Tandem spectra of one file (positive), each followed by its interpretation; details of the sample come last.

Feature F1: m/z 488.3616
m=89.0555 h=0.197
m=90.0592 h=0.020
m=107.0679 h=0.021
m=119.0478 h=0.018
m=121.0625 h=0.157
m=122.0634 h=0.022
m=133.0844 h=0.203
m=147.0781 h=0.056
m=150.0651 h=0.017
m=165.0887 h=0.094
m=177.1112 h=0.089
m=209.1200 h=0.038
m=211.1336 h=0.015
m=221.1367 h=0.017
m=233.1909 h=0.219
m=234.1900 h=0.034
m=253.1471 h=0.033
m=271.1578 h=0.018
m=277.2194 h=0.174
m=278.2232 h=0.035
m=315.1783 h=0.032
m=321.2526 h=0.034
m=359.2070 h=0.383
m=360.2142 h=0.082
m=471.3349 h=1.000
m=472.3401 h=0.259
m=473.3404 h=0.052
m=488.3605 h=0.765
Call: The ion is C26H50NO7+. Eluted at 454 s.

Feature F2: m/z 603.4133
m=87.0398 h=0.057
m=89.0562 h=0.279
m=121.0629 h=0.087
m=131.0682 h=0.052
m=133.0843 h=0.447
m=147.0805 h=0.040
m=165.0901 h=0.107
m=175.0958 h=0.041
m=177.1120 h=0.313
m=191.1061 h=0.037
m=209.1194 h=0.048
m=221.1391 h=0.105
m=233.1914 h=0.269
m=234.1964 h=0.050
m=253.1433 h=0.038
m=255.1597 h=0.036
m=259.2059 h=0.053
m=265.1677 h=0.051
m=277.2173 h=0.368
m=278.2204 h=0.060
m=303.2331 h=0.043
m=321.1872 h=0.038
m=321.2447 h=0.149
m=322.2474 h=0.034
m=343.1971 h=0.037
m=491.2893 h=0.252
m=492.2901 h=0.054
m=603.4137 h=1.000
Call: Likely formula C32H58O10 ([M+H]+, ion C32H59O10+). This scan alone may not settle the call. Eluted at 452 s.
Candidates for C32H58O10 [M+H]+, with the chance of each: Igepal CA, CC(C)(C)CC(C)(C)c1ccc(OCCOCCOCCOCCOCCOCCOCCOCCOCCO)cc1, p=0.21; something else, p=0.79
Assigned peaks: 131.0682 C6H11O3+; 147.0805 C10H11O+; 165.0901 C10H13O2+; 175.0958 C8H15O4+; 191.1061 C12H15O2+; 221.1391 C10H21O5+; 253.1433 C14H21O4+; 255.1597 C14H23O4+; 259.2059 C18H27O+; 277.2173 C18H29O2+; 303.2331 C20H31O2+; 321.1872 C15H29O7+; 343.1971 C14H31O9+; 603.4137 precursor

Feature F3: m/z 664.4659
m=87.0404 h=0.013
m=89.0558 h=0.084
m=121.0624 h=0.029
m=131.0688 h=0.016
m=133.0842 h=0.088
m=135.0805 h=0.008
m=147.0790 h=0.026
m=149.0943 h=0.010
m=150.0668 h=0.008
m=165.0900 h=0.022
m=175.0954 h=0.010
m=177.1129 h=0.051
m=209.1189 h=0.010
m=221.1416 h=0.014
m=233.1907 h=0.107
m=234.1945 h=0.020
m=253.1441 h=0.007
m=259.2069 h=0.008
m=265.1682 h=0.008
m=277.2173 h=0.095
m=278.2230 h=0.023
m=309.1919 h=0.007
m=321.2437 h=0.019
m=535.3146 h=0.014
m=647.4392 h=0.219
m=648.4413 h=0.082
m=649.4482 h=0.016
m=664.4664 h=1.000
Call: [M+NH4]+ of C34H62O11; best candidate, uncertain: Oxtoxynol-10, CC(C)(C)CC(C)(C)c1ccc(OCCOCCOCCOCCOCCOCCOCCOCCOCCOCCO)cc1. Likely class: Benzene and substituted derivatives. Eluted at 453 s.
Candidates for C34H62O11 [M+NH4]+, with the chance of each: Oxtoxynol-10, CC(C)(C)CC(C)(C)c1ccc(OCCOCCOCCOCCOCCOCCOCCOCCOCCOCCO)cc1, p=0.60; CCCCCCCCc1ccc(OCCOCCOCCOCCOCCOCCOCCOCCOCCOCCO)cc1, p=0.10; CCCCCC(C)(C)c1ccc(OCCOCCOCCOCCOCCOCCOCCOCCOCCOCCO)cc1, p=0.04; something else, p=0.26
Assigned peaks: 131.0688 C6H11O3+; 147.0790 C10H11O+; 149.0943 C10H13O+; 165.0900 C10H13O2+; 175.0954 C8H15O4+; 277.2173 C18H29O2+; 647.4392 C34H63O11+ loss of NH3; 664.4664 precursor

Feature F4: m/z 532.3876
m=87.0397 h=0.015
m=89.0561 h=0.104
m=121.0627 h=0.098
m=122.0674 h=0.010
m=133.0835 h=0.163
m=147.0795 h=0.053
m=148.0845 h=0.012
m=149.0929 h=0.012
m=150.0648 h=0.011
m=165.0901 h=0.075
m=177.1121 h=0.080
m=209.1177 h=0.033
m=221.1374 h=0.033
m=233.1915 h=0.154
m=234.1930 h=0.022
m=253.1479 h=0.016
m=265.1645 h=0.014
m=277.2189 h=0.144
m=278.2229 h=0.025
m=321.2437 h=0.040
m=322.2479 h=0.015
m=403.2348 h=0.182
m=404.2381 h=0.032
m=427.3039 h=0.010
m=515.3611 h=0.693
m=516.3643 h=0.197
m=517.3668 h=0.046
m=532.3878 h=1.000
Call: The ion is C28H54NO8+. This scan alone may not settle the call. Eluted at 453 s.

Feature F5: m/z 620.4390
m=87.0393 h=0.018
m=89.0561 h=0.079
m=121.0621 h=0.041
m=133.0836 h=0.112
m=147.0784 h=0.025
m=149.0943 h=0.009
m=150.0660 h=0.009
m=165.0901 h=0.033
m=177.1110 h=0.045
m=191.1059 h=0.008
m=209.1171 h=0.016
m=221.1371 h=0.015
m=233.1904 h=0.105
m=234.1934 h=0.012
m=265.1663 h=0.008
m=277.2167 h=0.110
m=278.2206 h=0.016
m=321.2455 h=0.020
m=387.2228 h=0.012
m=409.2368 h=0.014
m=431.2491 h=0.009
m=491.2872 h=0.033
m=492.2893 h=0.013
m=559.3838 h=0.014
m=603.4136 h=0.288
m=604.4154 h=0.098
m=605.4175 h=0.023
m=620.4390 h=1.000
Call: [M+NH4]+ of C32H58O10; best candidate, uncertain: Igepal CA, CC(C)(C)CC(C)(C)c1ccc(OCCOCCOCCOCCOCCOCCOCCOCCOCCO)cc1. Eluted at 450 s.
Candidates for C32H58O10 [M+NH4]+, with the chance of each: Igepal CA, CC(C)(C)CC(C)(C)c1ccc(OCCOCCOCCOCCOCCOCCOCCOCCOCCO)cc1, p=0.59; CCCCCCCCc1ccc(OCCOCCOCCOCCOCCOCCOCCOCCOCCO)cc1, p=0.13; something else, p=0.28
Assigned peaks: 147.0784 C10H11O+; 165.0901 C10H13O2+; 209.1171 C12H17O3+; 221.1371 C10H21O5+; 277.2167 C18H29O2+; 387.2228 C16H35O10+; 491.2872 C24H43O10+ loss of C8H19N; 559.3838 C30H55O9+ loss of C2H7NO; 603.4136 C32H59O10+ loss of NH3; 620.4390 precursor

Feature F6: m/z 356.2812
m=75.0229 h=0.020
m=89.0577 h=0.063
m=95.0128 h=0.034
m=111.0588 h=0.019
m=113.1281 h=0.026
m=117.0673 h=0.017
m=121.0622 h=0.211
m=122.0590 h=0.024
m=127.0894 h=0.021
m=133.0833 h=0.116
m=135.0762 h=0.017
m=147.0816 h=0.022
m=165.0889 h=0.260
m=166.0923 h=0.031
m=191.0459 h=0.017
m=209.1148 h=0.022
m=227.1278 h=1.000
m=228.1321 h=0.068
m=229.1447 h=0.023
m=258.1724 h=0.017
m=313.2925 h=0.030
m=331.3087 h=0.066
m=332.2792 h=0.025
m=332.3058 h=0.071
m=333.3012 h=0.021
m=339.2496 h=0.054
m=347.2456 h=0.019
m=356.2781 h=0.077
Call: The ion is C20H38NO4+. This scan alone may not settle the call. Eluted at 449 s.
Assigned peaks: 165.0889 C10H13O2+ loss of C10H25NO2; 227.1278 C12H19O4+ loss of C8H19N; 339.2496 C20H35O4+ loss of NH3; 356.2781 precursor

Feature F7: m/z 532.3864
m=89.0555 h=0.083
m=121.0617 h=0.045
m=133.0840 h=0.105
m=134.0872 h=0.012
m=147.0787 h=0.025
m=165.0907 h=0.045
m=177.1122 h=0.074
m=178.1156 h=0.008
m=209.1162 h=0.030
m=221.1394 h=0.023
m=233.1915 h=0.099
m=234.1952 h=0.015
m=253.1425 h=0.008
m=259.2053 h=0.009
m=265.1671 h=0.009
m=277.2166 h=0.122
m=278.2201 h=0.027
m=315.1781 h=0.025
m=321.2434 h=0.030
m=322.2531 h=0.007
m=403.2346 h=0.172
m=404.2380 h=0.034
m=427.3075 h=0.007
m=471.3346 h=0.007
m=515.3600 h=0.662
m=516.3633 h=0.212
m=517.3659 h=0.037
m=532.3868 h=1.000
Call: Likely CC(C)(C)CC(C)(C)c1ccc(OCCOCCOCCOCCOCCOCCOCCO)cc1 (C28H50O8, [M+NH4]+). Eluted at 454 s.
Candidates for C28H50O8 [M+NH4]+, with the chance of each: CC(C)(C)CC(C)(C)c1ccc(OCCOCCOCCOCCOCCOCCOCCO)cc1, p=0.76; CCCCCC(C)(C)c1ccc(OCCOCCOCCOCCOCCOCCOCCO)cc1, p=0.04; something else, p=0.20
Assigned peaks: 165.0907 C10H13O2+; 209.1162 C12H17O3+; 277.2166 C18H29O2+ from *CCOCCOc1ccc(C(C)(C)CC(C)(C)C)cc1; 403.2346 C20H35O8+ from *c1ccc(OCCOCCOCCOCCOCCOCCOCCO)cc1; 515.3600 C28H51O8+ loss of NH3; 532.3868 precursor

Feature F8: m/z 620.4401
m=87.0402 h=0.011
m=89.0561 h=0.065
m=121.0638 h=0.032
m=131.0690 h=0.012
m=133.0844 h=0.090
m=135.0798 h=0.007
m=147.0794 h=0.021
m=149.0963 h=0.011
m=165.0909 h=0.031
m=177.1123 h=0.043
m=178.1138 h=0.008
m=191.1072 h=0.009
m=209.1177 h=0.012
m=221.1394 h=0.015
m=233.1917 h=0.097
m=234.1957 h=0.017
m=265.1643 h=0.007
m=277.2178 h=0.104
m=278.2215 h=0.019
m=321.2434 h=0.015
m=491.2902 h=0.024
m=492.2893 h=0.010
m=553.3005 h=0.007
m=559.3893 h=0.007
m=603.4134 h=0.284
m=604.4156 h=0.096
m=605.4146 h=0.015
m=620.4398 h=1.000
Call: [M+NH4]+ of C32H58O10; best candidate, uncertain: Igepal CA, CC(C)(C)CC(C)(C)c1ccc(OCCOCCOCCOCCOCCOCCOCCOCCOCCO)cc1. Likely class: Benzene and substituted derivatives. Eluted at 453 s.
Candidates for C32H58O10 [M+NH4]+, with the chance of each: Igepal CA, CC(C)(C)CC(C)(C)c1ccc(OCCOCCOCCOCCOCCOCCOCCOCCOCCO)cc1, p=0.60; CCCCCCCCc1ccc(OCCOCCOCCOCCOCCOCCOCCOCCOCCO)cc1, p=0.13; something else, p=0.27
Assigned peaks: 131.0690 C6H11O3+; 147.0794 C10H11O+; 165.0909 C10H13O2+; 209.1177 C12H17O3+; 221.1394 C10H21O5+; 277.2178 C18H29O2+; 603.4134 C32H59O10+ loss of NH3; 620.4398 precursor

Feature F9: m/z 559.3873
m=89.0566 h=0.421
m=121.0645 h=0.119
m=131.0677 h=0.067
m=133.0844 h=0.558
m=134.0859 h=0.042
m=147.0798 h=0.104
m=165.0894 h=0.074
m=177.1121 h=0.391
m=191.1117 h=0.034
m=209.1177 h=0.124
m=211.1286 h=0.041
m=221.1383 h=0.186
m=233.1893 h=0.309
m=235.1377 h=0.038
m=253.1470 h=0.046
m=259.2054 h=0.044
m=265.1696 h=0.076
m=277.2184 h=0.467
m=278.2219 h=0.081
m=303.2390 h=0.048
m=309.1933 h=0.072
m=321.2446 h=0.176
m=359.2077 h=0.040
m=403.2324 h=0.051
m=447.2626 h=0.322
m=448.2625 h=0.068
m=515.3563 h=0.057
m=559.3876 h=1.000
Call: [M+H]+ of C30H54O9; a weak lead is Anapoe-X-114, CC(C)(C)CC(C)(C)c1ccc(OCCOCCOCCOCCOCCOCCOCCOCCO)cc1 or something close to it. Likely class: Benzene and substituted derivatives. Eluted at 454 s.
Candidates for C30H54O9 [M+H]+, with the chance of each: Anapoe-X-114, CC(C)(C)CC(C)(C)c1ccc(OCCOCCOCCOCCOCCOCCOCCOCCO)cc1, p=0.41; something else, p=0.59
Assigned peaks: 147.0798 C10H11O+; 165.0894 C10H13O2+; 209.1177 C12H17O3+; 221.1383 C10H21O5+; 259.2054 C18H27O+; 359.2077 C18H31O7+; 403.2324 C20H35O8+ loss of C10H20O; 515.3563 C28H51O8+ loss of C2H4O; 559.3876 precursor

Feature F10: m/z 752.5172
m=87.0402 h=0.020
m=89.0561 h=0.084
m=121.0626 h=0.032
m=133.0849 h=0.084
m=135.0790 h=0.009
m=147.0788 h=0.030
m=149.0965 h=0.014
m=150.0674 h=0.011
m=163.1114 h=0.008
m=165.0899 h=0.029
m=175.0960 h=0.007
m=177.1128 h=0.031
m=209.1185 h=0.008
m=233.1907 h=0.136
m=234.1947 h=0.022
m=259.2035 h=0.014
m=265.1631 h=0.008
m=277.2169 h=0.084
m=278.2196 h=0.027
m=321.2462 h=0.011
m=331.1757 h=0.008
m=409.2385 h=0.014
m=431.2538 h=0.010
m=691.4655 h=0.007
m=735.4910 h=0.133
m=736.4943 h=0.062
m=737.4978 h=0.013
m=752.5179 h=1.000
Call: [M+NH4]+ of C38H70O13; a weak lead is CC(C)(C)CC(C)(C)c1ccc(OCCOCCOCCOCCOCCOCCOCCOCCOCCOCCOCCOCCO)cc1 or something close to it. Eluted at 450 s.
Candidates for C38H70O13 [M+NH4]+, with the chance of each: CC(C)(C)CC(C)(C)c1ccc(OCCOCCOCCOCCOCCOCCOCCOCCOCCOCCOCCOCCO)cc1, p=0.29; CCCCCCCCc1ccc(OCCOCCOCCOCCOCCOCCOCCOCCOCCOCCOCCOCCO)cc1, p=0.12; something else, p=0.59
Assigned peaks: 135.0790 C9H11O+; 147.0788 C10H11O+; 149.0965 C10H13O+; 163.1114 C11H15O+; 165.0899 C10H13O2+; 175.0960 C8H15O4+; 259.2035 C18H27O+; 265.1631 C12H25O6+; 277.2169 C18H29O2+; 331.1757 C16H27O7+; 691.4655 C36H67O12+ loss of C2H7NO; 735.4910 C38H71O13+ loss of NH3; 752.5179 precursor

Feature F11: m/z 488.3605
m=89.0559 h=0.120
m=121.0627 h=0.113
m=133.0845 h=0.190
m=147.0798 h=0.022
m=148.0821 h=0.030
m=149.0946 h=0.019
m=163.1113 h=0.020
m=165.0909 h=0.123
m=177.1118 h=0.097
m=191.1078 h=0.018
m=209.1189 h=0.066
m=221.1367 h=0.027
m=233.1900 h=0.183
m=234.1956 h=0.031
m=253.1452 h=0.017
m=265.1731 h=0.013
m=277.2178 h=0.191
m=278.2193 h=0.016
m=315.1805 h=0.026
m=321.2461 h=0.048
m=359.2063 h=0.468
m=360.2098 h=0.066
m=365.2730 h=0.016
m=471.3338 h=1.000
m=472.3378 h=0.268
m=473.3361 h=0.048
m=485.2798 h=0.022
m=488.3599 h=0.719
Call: Likely CC(C)(C)CC(C)(C)c1ccc(OCCOCCOCCOCCOCCOCCO)cc1 (C26H46O7, [M+NH4]+). Likely class: Benzene and substituted derivatives. Eluted at 454 s.
Candidates for C26H46O7 [M+NH4]+, with the chance of each: CC(C)(C)CC(C)(C)c1ccc(OCCOCCOCCOCCOCCOCCO)cc1, p=0.76; something else, p=0.24
Assigned peaks: 165.0909 C10H13O2+; 359.2063 C18H31O7+ from *c1ccc(OCCOCCOCCOCCOCCOCCO)cc1; 471.3338 C26H47O7+ loss of NH3; 488.3599 precursor

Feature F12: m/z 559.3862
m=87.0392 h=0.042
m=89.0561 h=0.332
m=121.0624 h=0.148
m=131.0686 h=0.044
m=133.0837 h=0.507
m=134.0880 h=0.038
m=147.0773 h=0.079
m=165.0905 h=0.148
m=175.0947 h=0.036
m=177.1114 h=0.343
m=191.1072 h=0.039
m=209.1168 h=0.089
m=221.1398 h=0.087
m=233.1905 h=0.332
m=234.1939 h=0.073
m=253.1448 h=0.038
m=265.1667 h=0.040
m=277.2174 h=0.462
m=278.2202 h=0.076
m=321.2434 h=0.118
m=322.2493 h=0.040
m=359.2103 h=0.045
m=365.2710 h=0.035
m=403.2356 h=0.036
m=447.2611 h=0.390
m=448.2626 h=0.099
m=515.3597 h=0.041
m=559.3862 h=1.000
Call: Likely formula C30H54O9 ([M+H]+, ion C30H55O9+). Eluted at 452 s.
Candidates for C30H54O9 [M+H]+, with the chance of each: Anapoe-X-114, CC(C)(C)CC(C)(C)c1ccc(OCCOCCOCCOCCOCCOCCOCCOCCO)cc1, p=0.46; something else, p=0.54
Assigned peaks: 131.0686 C6H11O3+; 165.0905 C10H13O2+; 175.0947 C8H15O4+; 191.1072 C12H15O2+; 209.1168 C12H17O3+; 253.1448 C14H21O4+; 277.2174 C18H29O2+; 321.2434 C20H33O3+; 447.2611 C22H39O9+ loss of C8H16; 515.3597 C28H51O8+ loss of C2H4O; 559.3862 precursor

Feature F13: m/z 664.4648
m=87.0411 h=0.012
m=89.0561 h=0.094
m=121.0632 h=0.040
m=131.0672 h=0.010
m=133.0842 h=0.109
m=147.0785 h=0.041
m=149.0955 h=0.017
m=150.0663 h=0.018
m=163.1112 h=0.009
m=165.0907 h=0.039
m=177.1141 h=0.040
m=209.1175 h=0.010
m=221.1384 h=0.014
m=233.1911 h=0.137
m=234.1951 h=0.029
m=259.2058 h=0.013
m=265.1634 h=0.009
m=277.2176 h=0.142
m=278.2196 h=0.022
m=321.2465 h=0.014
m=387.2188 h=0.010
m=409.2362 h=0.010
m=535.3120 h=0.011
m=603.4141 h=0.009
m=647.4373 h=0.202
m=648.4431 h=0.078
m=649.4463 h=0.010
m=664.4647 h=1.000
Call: [M+NH4]+ of C34H62O11; best candidate, uncertain: Oxtoxynol-10, CC(C)(C)CC(C)(C)c1ccc(OCCOCCOCCOCCOCCOCCOCCOCCOCCOCCO)cc1. Likely class: Benzene and substituted derivatives. Eluted at 450 s.
Candidates for C34H62O11 [M+NH4]+, with the chance of each: Oxtoxynol-10, CC(C)(C)CC(C)(C)c1ccc(OCCOCCOCCOCCOCCOCCOCCOCCOCCOCCO)cc1, p=0.60; CCCCCCCCc1ccc(OCCOCCOCCOCCOCCOCCOCCOCCOCCOCCO)cc1, p=0.10; CCCCCC(C)(C)c1ccc(OCCOCCOCCOCCOCCOCCOCCOCCOCCOCCO)cc1, p=0.04; something else, p=0.26
Assigned peaks: 147.0785 C10H11O+; 149.0955 C10H13O+; 163.1112 C11H15O+; 165.0907 C10H13O2+; 209.1175 C12H17O3+; 221.1384 C10H21O5+; 259.2058 C18H27O+; 265.1634 C12H25O6+; 277.2176 C18H29O2+; 387.2188 C16H35O10+; 535.3120 C26H47O11+ loss of C8H19N; 647.4373 C34H63O11+ loss of NH3; 664.4647 precursor

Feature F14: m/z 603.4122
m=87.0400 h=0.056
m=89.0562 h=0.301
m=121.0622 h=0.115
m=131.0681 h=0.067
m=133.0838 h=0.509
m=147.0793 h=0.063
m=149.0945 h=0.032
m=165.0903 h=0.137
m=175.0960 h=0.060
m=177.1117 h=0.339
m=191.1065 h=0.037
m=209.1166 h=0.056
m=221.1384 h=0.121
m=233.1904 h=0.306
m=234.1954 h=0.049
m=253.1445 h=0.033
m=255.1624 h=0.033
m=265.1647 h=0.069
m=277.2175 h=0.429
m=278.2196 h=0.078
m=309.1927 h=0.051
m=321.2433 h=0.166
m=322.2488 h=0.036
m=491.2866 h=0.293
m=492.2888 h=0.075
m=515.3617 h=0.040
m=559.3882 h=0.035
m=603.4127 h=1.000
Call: Likely formula C32H58O10 ([M+H]+, ion C32H59O10+). This scan alone may not settle the call. Eluted at 451 s.
Candidates for C32H58O10 [M+H]+, with the chance of each: Igepal CA, CC(C)(C)CC(C)(C)c1ccc(OCCOCCOCCOCCOCCOCCOCCOCCOCCO)cc1, p=0.21; something else, p=0.79
Assigned peaks: 147.0793 C10H11O+; 149.0945 C10H13O+; 165.0903 C10H13O2+; 175.0960 C8H15O4+; 191.1065 C12H15O2+; 209.1166 C12H17O3+; 221.1384 C10H21O5+; 253.1445 C14H21O4+; 265.1647 C12H25O6+; 277.2175 C18H29O2+; 309.1927 C14H29O7+; 321.2433 C20H33O3+; 491.2866 C24H43O10+ loss of C8H16; 603.4127 precursor

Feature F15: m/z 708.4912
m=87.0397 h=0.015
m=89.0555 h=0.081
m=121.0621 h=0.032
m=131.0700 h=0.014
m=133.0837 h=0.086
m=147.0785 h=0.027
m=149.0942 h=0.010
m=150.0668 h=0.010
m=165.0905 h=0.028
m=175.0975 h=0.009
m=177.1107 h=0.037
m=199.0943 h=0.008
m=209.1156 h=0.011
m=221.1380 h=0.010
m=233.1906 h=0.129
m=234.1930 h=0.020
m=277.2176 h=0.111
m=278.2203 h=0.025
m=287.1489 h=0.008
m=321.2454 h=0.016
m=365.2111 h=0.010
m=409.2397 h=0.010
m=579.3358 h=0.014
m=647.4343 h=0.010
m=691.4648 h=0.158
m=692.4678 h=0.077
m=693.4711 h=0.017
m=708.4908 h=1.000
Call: [M+NH4]+ of C36H66O12; best candidate, uncertain: Octoxynol-11, CC(C)(C)CC(C)(C)c1ccc(OCCOCCOCCOCCOCCOCCOCCOCCOCCOCCOCCO)cc1. Eluted at 450 s.
Candidates for C36H66O12 [M+NH4]+, with the chance of each: Octoxynol-11, CC(C)(C)CC(C)(C)c1ccc(OCCOCCOCCOCCOCCOCCOCCOCCOCCOCCOCCO)cc1, p=0.52; CCCCCCCCc1ccc(OCCOCCOCCOCCOCCOCCOCCOCCOCCOCCOCCO)cc1, p=0.11; something else, p=0.37
Assigned peaks: 131.0700 C6H11O3+; 147.0785 C10H11O+; 149.0942 C10H13O+; 165.0905 C10H13O2+; 175.0975 C8H15O4+; 199.0943 C10H15O4+; 209.1156 C12H17O3+; 221.1380 C10H21O5+; 277.2176 C18H29O2+; 287.1489 C14H23O6+; 365.2111 C24H29O3+; 409.2397 C19H37O9+; 579.3358 C28H51O12+ loss of C8H19N; 647.4343 C34H63O11+ loss of C2H7NO; 691.4648 C36H67O12+ loss of NH3; 708.4908 precursor

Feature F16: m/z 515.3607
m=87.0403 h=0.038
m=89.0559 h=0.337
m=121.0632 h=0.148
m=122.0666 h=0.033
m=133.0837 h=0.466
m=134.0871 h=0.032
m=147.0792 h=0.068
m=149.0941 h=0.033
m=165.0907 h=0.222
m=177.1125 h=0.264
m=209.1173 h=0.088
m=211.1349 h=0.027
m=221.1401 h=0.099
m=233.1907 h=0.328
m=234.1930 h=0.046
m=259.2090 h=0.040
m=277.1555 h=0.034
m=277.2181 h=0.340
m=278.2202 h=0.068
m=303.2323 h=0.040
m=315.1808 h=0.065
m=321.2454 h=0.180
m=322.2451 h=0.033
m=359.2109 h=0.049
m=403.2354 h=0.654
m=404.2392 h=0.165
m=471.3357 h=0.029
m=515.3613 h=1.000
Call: Best ion formula, uncertain: C28H51O8+. This scan alone may not settle the call. Eluted at 453 s.

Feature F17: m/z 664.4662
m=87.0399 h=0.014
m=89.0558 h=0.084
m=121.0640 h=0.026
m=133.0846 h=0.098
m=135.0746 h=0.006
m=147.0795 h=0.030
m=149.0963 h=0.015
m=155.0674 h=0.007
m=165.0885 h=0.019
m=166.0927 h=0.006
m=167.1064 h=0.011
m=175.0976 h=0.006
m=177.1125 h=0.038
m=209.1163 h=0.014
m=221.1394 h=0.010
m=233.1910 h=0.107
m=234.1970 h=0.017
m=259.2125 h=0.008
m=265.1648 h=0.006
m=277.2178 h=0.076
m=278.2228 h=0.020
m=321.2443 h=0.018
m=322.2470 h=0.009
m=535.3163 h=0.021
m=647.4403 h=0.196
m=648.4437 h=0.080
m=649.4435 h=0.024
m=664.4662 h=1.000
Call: [M+NH4]+ of C34H62O11; best candidate, uncertain: Oxtoxynol-10, CC(C)(C)CC(C)(C)c1ccc(OCCOCCOCCOCCOCCOCCOCCOCCOCCOCCO)cc1. Likely class: Benzene and substituted derivatives. Eluted at 454 s.
Candidates for C34H62O11 [M+NH4]+, with the chance of each: Oxtoxynol-10, CC(C)(C)CC(C)(C)c1ccc(OCCOCCOCCOCCOCCOCCOCCOCCOCCOCCO)cc1, p=0.60; CCCCCCCCc1ccc(OCCOCCOCCOCCOCCOCCOCCOCCOCCOCCO)cc1, p=0.10; CCCCCC(C)(C)c1ccc(OCCOCCOCCOCCOCCOCCOCCOCCOCCOCCO)cc1, p=0.04; something else, p=0.26
Assigned peaks: 147.0795 C10H11O+; 149.0963 C10H13O+; 167.1064 C10H15O2+; 209.1163 C12H17O3+; 221.1394 C10H21O5+; 277.2178 C18H29O2+; 647.4403 C34H63O11+ loss of NH3; 664.4662 precursor

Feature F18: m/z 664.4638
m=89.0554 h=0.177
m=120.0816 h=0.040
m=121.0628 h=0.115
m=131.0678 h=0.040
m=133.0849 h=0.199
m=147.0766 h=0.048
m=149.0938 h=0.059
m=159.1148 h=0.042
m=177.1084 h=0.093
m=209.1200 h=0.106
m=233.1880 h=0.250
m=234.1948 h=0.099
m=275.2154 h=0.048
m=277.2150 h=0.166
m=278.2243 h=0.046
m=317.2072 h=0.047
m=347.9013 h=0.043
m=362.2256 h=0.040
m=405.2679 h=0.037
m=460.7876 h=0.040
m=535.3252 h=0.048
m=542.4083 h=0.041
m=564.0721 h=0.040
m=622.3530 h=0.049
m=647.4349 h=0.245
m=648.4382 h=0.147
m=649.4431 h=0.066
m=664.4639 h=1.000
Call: Best ion formula, uncertain: C34H66NO11+. Eluted at 447 s.
Assigned peaks: 159.1148 C12H15+; 277.2150 C18H29O2+; 317.2072 C20H29O3+; 542.4083 C30H56NO7+ loss of C4H10O4; 647.4349 C34H63O11+ loss of NH3; 664.4639 precursor

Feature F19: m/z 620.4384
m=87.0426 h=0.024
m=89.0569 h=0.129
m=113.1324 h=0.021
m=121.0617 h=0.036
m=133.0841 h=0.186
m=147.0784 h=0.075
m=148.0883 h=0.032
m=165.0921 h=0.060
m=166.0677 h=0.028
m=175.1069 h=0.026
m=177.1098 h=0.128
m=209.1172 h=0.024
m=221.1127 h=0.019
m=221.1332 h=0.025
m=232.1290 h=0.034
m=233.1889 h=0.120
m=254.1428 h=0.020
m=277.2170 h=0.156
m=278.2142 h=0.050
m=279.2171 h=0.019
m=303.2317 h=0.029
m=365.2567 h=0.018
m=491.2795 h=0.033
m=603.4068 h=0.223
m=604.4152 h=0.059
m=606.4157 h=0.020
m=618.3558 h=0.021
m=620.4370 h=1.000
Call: Likely formula C32H58O10 ([M+NH4]+, ion C32H62NO10+). Likely class: Phenol ethers. Eluted at 448 s.
Candidates for C32H58O10 [M+NH4]+, with the chance of each: CCCCCCCCc1ccc(OCCOCCOCCOCCOCCOCCOCCOCCOCCO)cc1, p=0.45; CC(C)CCCCCc1ccc(OCCOCCOCCOCCOCCOCCOCCOCCOCCO)cc1, p=0.11; something else, p=0.44
Assigned peaks: 87.0426 C4H7O2+; 113.1324 C8H17+; 147.0784 C10H11O+; 209.1172 C12H17O3+; 221.1332 C17H17+; 277.2170 C18H29O2+; 303.2317 C20H31O2+; 491.2795 C24H43O10+ loss of C8H19N; 603.4068 C32H59O10+ loss of NH3; 606.4157 C31H60NO10+ loss of CH2; 620.4370 precursor

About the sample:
Instrument: maXis 4G
Run type: blank
Dataset: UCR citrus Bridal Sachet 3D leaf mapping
Keywords: citrus, orange, HLB, greening, leaf
MassIVE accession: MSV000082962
